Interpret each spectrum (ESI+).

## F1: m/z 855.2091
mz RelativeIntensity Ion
107.967 5
116.077 5
223.060 4
225.042 10
228.022 4
283.050 3
284.815 4
285.012 9
287.002 3 C8H8NaO10+
298.081 3 C15H15NaO5+•
299.059 14 C7H16NaO11+
300.060 9 C14H13NaO6+•
301.067 7
344.970 3 C9H6NaO13+
355.070 26 C15H15O10+
356.069 15
357.076 23
357.978 4 C10H7NaO13+•
359.026 10 C13H11O12+
360.033 12
361.022 10
371.106 5
373.109 3 C23H17O5+
374.083 6 C13H19NaO11+•
415.034 4
432.072 3
504.111 3
855.207 100 precursor
Call: Ion formula probably C42H40NaO18+. Estimated probability 0.57. Retention 564 s.

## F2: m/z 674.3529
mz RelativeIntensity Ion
147.080 12 C8H9N3+•
162.050 6
171.112 8 C8H15N2O2+
198.905 5
233.128 22
235.043 7
244.090 5
244.129 100
245.132 16
261.123 5
268.157 5
298.024 6
335.045 7
407.175 5 C22H23N4O4+
408.185 7 C13H26N7O8+
501.016 5
504.244 12
570.097 6
602.028 15
622.049 10
635.408 6
640.973 6
Call: Ion C32H48N7O9+, likely [M+H]+ of C32H47N7O9; structure open. A better scan would help confirm this. Estimated probability 0.82. Retention 159 s.
Possible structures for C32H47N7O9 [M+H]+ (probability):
- 29% CC(N)C(=O)NC(C(=O)N1CCCC1C(=O)NC(Cc1ccc(O)cc1)C(=O)N1CCCC1C(=O)NC(CCC(N)=O)C(=O)O)C(C)C
- 71% none of these

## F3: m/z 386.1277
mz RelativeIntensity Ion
110.038 6
114.029 9
171.070 6 C6H11N4S+
172.099 10 C11H12N2+•
203.099 8
212.915 6
214.102 7
229.110 100
229.933 8
230.117 35
231.077 10 C12H11N2O3+
231.127 31 C14H17NO2+•
232.131 9
237.093 8
285.939 6
286.940 6
293.079 6
336.873 5
Call: Ion C18H20N5O3S+, likely [M+H]+ of C18H19N5O3S; structure open. Estimated probability 0.80. Retention 269 s.
Possible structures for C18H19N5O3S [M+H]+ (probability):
- 30% Nc1ccc(S(=O)(=O)Nc2nc3ccccc3nc2N2CCOCC2)cc1
- 70% none of these

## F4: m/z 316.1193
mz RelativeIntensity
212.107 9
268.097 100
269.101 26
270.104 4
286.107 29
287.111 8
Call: Candidate ion formulas, none certain: C17H18NO5+ (score 0.29, explains 65%). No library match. Retention 310 s.

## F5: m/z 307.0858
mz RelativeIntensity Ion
95.061 16 C5H7N2+
96.070 6
102.060 8
107.062 7
108.045 14 C6H6NO+
110.062 6
120.044 43 C5H4N4+•
121.051 11 C5H5N4+
122.070 31
123.080 71 C8H11O+
124.087 75 C6H10N3+ from *Nc1nc(C)cc(C)n1
132.061 6
136.039 25
138.071 12
148.049 42
184.007 75 C7H6NO3S+ from *S(=O)(=O)c1ccc(NC=O)cc1
185.006 8
186.035 22 C8H10O3S+•
186.104 6 C11H12N3+
187.039 9
187.074 7
204.046 89 C9H8N4S+•
213.116 51 C12H13N4+ (CH2O3S lost)
241.109 100 C13H13N4O+ (H2O2S lost)
241.143 14
242.108 11
290.024 14
307.087 81 precursor
Call: [M+H]+ of C13H14N4O3S, probably Cc1cc(C)nc(NS(=O)(=O)c2ccc(NC=O)cc2)n1. Estimated probability 0.70. Retention 154 s.
Possible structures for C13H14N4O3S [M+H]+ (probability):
- 70% Cc1cc(C)nc(NS(=O)(=O)c2ccc(NC=O)cc2)n1
- 30% none of these

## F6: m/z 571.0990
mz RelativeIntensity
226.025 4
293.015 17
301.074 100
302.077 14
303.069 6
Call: Candidate ion formulas, none certain: C17H23N4O18+ (score 0.09, explains 96%). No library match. Retention 154 s.

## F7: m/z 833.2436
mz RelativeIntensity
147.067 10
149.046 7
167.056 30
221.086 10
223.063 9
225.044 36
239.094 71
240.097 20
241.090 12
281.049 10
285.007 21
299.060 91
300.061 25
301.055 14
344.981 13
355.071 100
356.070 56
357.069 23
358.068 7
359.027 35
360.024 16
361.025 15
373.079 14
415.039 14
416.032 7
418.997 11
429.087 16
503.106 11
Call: Reads as siloxane background ion. Estimated probability 0.95. Retention 612 s.

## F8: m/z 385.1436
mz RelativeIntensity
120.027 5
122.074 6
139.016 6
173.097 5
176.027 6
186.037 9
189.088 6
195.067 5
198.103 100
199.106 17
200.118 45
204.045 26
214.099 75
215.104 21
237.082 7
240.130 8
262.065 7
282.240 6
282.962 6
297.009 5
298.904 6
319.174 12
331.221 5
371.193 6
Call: Ion C18H21N6O2S+, likely [M+H]+ of C18H20N6O2S; structure open. Retention 252 s.

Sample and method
MS platform: maXis
Study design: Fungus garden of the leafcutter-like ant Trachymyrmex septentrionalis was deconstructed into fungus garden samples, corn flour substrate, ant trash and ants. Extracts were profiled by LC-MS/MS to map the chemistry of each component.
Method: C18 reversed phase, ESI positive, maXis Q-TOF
Run type: standard
Data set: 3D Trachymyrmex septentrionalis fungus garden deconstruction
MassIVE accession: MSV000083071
